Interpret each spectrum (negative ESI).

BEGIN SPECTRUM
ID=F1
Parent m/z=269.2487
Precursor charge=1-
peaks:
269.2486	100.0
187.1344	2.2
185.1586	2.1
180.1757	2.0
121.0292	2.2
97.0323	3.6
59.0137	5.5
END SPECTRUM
Likely formula C17H34O2 ([M-H]-, ion C17H33O2-). Retention 1235 s. Energy setting: 30.

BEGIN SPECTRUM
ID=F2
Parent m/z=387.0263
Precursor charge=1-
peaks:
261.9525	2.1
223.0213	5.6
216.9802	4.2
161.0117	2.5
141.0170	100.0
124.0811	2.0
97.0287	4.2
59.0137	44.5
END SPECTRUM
Likely salt cluster ion: C10H15O10Na4-. Retention 1237 s. Energy setting: 30.

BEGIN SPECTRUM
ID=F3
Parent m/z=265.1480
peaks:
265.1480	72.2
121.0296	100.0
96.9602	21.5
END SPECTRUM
The ion is C12H25O4S-. The spectrum may be mixed. Retention 1237 s. Energy setting: 30.

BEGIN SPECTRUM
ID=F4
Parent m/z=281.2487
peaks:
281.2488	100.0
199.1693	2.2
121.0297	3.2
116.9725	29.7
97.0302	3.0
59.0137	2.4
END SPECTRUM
Best ion formula, uncertain: C18H33O2-. Retention 1237 s. Energy setting: 30.

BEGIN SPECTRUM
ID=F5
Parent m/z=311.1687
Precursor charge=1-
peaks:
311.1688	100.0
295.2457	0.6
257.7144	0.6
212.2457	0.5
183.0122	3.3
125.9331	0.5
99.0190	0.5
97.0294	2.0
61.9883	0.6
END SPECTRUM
Best ion formula, uncertain: C17H27O3S-. Retention 1239 s. Energy setting: 30.
Assigned peaks: 97.0294 = C5H5O2-; 183.0122 = C8H7O3S-; 311.1688 = C17H27O3S- precursor

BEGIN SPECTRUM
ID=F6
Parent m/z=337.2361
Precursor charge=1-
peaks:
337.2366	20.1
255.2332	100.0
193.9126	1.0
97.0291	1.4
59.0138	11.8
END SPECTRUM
Best ion formula, uncertain: C18H34NaO4-. This ion alone may not settle the call. Retention 1240 s. Energy setting: 30.
Assigned peaks: 59.0138 = C2H3O2-; 255.2332 = C16H31O2- loss of C2H3NaO2; 337.2366 = C18H34NaO4- precursor

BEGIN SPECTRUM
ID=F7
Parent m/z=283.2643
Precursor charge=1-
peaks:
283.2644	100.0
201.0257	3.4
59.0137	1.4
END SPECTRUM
The ion is C18H35O2-. Retention 1244 s. Energy setting: 30.

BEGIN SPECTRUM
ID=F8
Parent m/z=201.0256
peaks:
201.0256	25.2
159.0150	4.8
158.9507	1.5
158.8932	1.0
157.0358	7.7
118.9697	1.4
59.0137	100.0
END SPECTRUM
Formula candidates: C5H5N4O5- 0.12. Retention 1245 s. Energy setting: 30.

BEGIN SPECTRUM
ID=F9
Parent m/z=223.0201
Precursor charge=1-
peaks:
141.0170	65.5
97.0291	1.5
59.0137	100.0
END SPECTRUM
Likely salt cluster ion: C6H9O6Na2-. Retention 1245 s. Energy setting: 30.

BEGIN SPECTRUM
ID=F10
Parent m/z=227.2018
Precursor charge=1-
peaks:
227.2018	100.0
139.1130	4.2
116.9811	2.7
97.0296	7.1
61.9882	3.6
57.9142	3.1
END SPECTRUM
The ion is C14H27O2-. Retention 1246 s. Energy setting: 30.

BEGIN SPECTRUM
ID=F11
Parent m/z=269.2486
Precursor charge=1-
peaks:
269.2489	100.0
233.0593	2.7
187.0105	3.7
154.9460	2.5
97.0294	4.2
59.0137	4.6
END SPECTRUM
Best ion formula, uncertain: C17H33O2-. Retention 1246 s. Energy setting: 30.

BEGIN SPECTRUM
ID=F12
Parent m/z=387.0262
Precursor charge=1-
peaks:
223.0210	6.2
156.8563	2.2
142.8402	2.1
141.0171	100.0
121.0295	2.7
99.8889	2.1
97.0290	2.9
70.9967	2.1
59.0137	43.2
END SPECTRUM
Likely salt cluster ion: C10H15O10Na4-. Retention 1247 s. Energy setting: 30.

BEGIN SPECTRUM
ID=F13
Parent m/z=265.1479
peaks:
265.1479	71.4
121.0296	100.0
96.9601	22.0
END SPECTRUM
The ion is C12H25O4S-. The spectrum may be mixed. Retention 1248 s. Energy setting: 30.

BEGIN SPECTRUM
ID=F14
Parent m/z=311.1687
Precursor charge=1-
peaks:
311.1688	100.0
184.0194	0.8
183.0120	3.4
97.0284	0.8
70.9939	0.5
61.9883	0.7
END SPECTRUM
Best ion formula, uncertain: C17H27O3S-. Class: Benzene and substituted derivatives. Retention 1249 s. Energy setting: 30.
Assigned peaks: 97.0284 = C5H5O2-; 183.0120 = C8H7O3S-; 184.0194 = C8H8O3S-•; 311.1688 = C17H27O3S- precursor

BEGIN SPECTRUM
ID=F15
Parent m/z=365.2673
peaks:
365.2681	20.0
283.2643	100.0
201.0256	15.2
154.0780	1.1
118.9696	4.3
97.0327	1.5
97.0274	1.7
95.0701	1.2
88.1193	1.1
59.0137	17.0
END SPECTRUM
Formula candidates: C20H36F3O2- 0.09. Low-mass fragments fit 59.0137 C2H3O2-. Retention 1251 s. Energy setting: 30.

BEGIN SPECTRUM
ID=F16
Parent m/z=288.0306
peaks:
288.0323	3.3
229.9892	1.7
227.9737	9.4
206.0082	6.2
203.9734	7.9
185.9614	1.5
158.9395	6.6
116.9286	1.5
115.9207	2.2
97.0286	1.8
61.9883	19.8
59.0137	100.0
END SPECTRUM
Formula candidates: C9H10N3O6S- 0.91. Low-mass fragments fit 59.0137 C2H3O2-. The spectrum may be mixed. Retention 1251 s. Energy setting: 30.

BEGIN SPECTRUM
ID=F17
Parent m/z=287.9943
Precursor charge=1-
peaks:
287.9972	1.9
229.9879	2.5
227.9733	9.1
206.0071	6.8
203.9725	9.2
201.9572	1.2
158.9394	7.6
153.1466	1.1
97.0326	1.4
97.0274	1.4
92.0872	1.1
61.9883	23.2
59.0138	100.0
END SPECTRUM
Formula candidates: C6H11NO8PS- 0.19. Low-mass fragments fit 59.0138 C2H3O2-. Retention 1253 s. Energy setting: 30.

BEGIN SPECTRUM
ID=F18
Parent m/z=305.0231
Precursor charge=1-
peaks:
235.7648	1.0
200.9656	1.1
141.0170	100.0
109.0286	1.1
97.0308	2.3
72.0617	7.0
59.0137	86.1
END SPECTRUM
Likely salt cluster ion: C8H12O8Na3-. Retention 1254 s. Energy setting: 30.

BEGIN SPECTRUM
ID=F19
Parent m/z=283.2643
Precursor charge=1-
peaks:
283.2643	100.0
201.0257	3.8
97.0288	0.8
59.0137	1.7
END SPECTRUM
The ion is C18H35O2-. Retention 1254 s. Energy setting: 30.

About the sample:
Organism: Mus musculus
Acquired on: Thermo Q Exactive Plus Orbitrap
Sample: strain: N2A Piezo1 knockout cell line; method: negative ionization, reversed phase lipidomics; material: Neuro2A cells; time: 48 hours after transfection; chromatography: Reversed phase; Agilent InfinityLab Poroshell 120 EC-C18 (100 x 3mm,2.7um)
Project: Analysis of lipid profiles of N2A-Pz1-KO cells expressing tdTOMATO-vector (mock), TMEM120A, or TMEM120B
Accession: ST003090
